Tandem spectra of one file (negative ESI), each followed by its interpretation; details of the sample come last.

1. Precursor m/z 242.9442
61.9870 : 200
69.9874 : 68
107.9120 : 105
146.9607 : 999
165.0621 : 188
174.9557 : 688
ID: Likely inorganic or metal-containing ion. RT 8.5 min. Energy setting: 30.

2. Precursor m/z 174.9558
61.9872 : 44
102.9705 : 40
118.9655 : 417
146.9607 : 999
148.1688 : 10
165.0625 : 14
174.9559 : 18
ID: Likely inorganic or metal-containing ion. RT 8.6 min. Energy setting: 30.

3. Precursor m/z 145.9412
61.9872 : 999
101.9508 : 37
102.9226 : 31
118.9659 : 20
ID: Likely inorganic or metal-containing ion. The spectrum may be mixed. RT 8.6 min. Energy setting: 30.

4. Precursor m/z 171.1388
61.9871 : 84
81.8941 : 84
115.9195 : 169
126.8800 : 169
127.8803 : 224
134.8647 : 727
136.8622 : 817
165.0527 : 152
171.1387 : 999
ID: Likely inorganic or metal-containing ion. The spectrum may be mixed. RT 8.6 min. Energy setting: 30.

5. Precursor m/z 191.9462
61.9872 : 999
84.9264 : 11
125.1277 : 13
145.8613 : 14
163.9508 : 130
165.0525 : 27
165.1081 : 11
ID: Likely inorganic or metal-containing ion. RT 8.6 min. Energy setting: 30.

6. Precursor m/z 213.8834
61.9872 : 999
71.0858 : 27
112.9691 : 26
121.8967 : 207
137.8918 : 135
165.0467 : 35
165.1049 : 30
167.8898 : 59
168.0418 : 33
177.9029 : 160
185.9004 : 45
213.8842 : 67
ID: Likely inorganic or metal-containing ion. RT 8.6 min. Energy setting: 30.

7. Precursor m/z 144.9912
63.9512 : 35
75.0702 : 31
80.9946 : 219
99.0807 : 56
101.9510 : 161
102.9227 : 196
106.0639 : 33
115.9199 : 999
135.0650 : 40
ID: Likely inorganic or metal-containing ion. The spectrum may be mixed. RT 8.6 min. Energy setting: 30.

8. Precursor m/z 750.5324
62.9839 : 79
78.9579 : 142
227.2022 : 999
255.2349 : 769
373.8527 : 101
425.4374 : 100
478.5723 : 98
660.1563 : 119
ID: Composition C39H77NO10P-; not identified further. This scan alone may not settle the call. RT 8.6 min. Energy setting: 30.

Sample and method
MS platform: Thermo Q Exactive Orbitrap
Sample metadata: run type: pooled QC; method: negative mode, reversed phase; material: Cultured cells; chromatography: Reversed phase; Acquity UPLC HSS T3 (150 x 2.1mm,1.8um)
Title: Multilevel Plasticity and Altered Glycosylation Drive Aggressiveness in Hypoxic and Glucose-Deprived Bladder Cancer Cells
